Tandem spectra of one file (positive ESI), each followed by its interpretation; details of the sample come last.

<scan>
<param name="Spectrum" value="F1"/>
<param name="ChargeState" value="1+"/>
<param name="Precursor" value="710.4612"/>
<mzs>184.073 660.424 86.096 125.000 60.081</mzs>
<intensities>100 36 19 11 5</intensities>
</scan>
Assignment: Best ion formula, uncertain: C35H69NO11P+. Another ion of the same compound would help confirm this. Elutes at 6.2 min. Energy setting: 32.

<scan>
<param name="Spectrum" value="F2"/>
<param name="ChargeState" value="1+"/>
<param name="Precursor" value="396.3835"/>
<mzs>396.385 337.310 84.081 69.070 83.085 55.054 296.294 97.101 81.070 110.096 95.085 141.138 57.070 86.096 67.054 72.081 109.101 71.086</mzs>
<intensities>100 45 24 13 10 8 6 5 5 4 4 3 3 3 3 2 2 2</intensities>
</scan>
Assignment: C25H50NO2+; most likely C25H50NO2 as [M]+. No structure assigned. Elutes at 6.2 min. Energy setting: 32.

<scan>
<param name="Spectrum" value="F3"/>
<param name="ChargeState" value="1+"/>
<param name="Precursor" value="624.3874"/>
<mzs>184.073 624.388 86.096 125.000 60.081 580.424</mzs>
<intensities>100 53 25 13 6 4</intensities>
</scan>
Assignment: A weak lead: PC 22:1;O2, C30H58NO10P, [M+H]+. Elutes at 6.2 min. Energy setting: 32.

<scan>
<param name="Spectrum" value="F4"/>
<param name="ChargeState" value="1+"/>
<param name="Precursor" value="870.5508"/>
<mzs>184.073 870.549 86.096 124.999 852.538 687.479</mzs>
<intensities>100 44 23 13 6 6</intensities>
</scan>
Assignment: Best ion formula, uncertain: C46H81NO12P+. Class: Glycerophospholipids. Elutes at 6.2 min. Energy setting: 32.
Chance of each structure: CCCCCC(O)C=CC1C(=O)CC(O)C1CCCCCCC(=O)OC(COC(=O)CCCCCCCCc1oc(CCC)c(C)c1C)COP(=O)(O)OCC[N+](C)(C)C as [M+H]+, p=0.15 | CCCCCC(O)C=CC1C(=O)CC(O)C1CCCCCCC(=O)OCC(COP(=O)(O)OCC[N+](C)(C)C)OC(=O)CCCCCCCCc1oc(CCC)c(C)c1C as [M+H]+, p=0.08 | CCC=CCC(C=CC1C2CC(OO2)C1CC=CCCCC(=O)OC(COC(=O)CCCCCCCC=CCCCCCCCC)COP(=O)([O-])OCC[N+](C)(C)C)OO as [M+H]+, p=0.03 | something else, p=0.74

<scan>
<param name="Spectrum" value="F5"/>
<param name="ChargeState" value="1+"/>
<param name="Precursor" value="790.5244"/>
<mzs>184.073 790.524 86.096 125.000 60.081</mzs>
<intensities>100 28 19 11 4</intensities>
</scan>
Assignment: Best ion formula, uncertain: C41H77NO11P+. Class: Glycerophospholipids. Another ion of the same compound would help confirm this. Elutes at 6.3 min. Energy setting: 32.

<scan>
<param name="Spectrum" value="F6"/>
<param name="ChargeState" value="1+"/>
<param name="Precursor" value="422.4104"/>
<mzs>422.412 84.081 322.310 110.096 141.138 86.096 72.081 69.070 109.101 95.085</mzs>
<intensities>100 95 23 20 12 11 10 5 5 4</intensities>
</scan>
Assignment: Best ion formula, uncertain: C26H52N3O+. Elutes at 6.2 min. Energy setting: 32.

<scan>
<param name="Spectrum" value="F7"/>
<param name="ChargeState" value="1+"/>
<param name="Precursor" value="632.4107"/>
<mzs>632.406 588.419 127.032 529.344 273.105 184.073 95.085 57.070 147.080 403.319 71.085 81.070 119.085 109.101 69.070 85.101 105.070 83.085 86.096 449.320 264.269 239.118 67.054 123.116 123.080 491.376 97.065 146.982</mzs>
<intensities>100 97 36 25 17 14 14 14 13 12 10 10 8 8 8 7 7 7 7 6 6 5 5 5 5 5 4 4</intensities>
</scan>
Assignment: Mass differences fit CO2 to 588.419. Low-mass fragments fit 119.085 C9H11+, 109.101 C8H13+, 95.085 C7H11+, 85.101 C6H13+, 81.070 C6H9+, 71.085 C5H11+, 69.070 C5H9+, 57.070 C4H9+. Elutes at 6.2 min. Energy setting: 32.

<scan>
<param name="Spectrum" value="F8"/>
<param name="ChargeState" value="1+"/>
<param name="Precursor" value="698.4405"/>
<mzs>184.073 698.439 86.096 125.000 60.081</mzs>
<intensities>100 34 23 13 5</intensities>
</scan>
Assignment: Best ion formula, uncertain: C35H66NNaO9P+. Another ion of the same compound would help confirm this. Elutes at 6.2 min. Energy setting: 32.

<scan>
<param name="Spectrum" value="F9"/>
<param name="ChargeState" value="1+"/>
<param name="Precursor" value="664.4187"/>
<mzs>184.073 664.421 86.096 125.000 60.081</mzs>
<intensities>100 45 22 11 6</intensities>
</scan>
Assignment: Best ion formula, uncertain: C33H63NO10P+. Elutes at 6.1 min. Energy setting: 32.

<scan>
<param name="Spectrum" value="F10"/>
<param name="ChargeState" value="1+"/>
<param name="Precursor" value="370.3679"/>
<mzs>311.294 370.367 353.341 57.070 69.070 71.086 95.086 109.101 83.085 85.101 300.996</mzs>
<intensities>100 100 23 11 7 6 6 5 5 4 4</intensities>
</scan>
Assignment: Likely Choline stearate, CCCCCCCCCCCCCCCCCC(=O)OCC[N+](C)(C)C or a close isomer (C23H48NO2, [M]+). Class: Organonitrogen compounds. Elutes at 6.2 min. Energy setting: 32.
Chance of each structure for C23H48NO2 [M]+: Choline stearate, CCCCCCCCCCCCCCCCCC(=O)OCC[N+](C)(C)C, p=0.75 | something else, p=0.25

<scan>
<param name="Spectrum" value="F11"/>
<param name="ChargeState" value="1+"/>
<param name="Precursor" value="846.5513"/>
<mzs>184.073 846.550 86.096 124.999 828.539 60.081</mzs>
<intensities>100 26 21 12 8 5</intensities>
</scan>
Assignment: A weak lead: PC 36:4;O4, C44H80NO12P, [M+H]+. Elutes at 6.1 min. Energy setting: 32.

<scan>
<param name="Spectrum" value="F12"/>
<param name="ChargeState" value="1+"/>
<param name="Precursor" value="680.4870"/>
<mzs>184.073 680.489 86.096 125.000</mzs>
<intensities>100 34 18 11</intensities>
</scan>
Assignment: Best ion formula, uncertain: C35H71NO9P+. Class: Glycerophospholipids. Elutes at 6.2 min. Energy setting: 32.

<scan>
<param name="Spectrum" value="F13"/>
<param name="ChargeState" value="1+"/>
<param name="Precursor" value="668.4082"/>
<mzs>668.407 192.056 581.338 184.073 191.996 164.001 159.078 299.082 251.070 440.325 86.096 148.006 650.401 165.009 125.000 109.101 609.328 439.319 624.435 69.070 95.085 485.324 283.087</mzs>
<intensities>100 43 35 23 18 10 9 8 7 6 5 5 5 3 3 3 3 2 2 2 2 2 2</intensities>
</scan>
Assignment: Low-mass fragments fit 109.101 C8H13+, 86.096 C5H12N+. Elutes at 6.1 min. Energy setting: 32.

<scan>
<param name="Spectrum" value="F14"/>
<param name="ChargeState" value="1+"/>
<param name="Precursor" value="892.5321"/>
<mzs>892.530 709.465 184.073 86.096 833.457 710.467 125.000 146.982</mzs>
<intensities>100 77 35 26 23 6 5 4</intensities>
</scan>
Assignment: Peaks explained: 833.457 C43H71NaO12P+, 86.096 C5H12N+. Likely the lipid PC 38:6;O4 (C46H80NO12P, [M+Na]+). Elutes at 6.1 min. Energy setting: 32.

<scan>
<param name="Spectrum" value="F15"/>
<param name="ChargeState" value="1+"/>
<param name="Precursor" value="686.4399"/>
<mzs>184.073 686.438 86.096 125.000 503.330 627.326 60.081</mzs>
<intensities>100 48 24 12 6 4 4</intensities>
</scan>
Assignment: Assigned ions: 503.330 C23H52O9P+, 184.073 C5H15NO4P+, 125.000 C2H6O4P+, 86.096 C5H12N+, 60.081 C3H10N+. Best ion formula, uncertain: C36H65NO9P+. Class: Glycerophospholipids. Elutes at 6.1 min. Energy setting: 32.

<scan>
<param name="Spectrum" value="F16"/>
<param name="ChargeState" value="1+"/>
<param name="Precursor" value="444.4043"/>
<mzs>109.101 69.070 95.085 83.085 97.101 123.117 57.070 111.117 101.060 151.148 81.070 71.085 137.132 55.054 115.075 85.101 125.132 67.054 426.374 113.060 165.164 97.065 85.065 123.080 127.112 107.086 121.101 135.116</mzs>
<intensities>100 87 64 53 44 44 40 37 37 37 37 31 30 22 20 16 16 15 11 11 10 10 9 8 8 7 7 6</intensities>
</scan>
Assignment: Fragments: 109.101 C8H13+, 69.070 C5H9+. C26H54NO4+; most likely C26H50O4 as [M+NH4]+. No structure assigned. Elutes at 6.1 min. Energy setting: 32.

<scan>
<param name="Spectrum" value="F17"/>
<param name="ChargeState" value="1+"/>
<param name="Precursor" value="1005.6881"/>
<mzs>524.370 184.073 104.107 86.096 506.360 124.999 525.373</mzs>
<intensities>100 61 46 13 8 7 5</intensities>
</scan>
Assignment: Low-mass fragments fit 104.107 C5H14NO+, 86.096 C5H12N+. Possible markers: 104.107 (choline). Elutes at 6.3 min. Energy setting: 32.

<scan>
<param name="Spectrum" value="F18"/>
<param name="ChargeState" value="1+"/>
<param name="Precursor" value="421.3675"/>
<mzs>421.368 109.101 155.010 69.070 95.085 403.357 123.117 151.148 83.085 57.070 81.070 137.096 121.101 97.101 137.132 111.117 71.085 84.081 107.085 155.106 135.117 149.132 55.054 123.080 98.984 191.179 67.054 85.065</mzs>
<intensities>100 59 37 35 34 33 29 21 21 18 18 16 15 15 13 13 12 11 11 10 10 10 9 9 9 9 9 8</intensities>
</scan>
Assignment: Mass differences fit H2O to 403.357. Low-mass fragments fit 151.148 C11H19+, 109.101 C8H13+, 97.101 C7H13+, 95.085 C7H11+, 83.085 C6H11+, 81.070 C6H9+, 69.070 C5H9+, 57.070 C4H9+. Elutes at 6.2 min. Energy setting: 32.

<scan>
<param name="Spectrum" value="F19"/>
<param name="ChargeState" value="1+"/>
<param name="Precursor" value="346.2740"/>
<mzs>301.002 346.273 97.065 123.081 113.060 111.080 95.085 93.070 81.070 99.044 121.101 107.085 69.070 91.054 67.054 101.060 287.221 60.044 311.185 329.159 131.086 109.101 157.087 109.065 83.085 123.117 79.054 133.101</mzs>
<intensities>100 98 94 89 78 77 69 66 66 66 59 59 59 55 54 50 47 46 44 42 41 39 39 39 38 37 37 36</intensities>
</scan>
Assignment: The ion is C22H36NO2+. This scan alone may not settle the call. Elutes at 6.1 min. Energy setting: 32.

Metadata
Sample origin: Mus musculus
Instrument: Thermo Q Exactive HF hybrid Orbitrap
Material: liver
Medium: standard chow diet
Data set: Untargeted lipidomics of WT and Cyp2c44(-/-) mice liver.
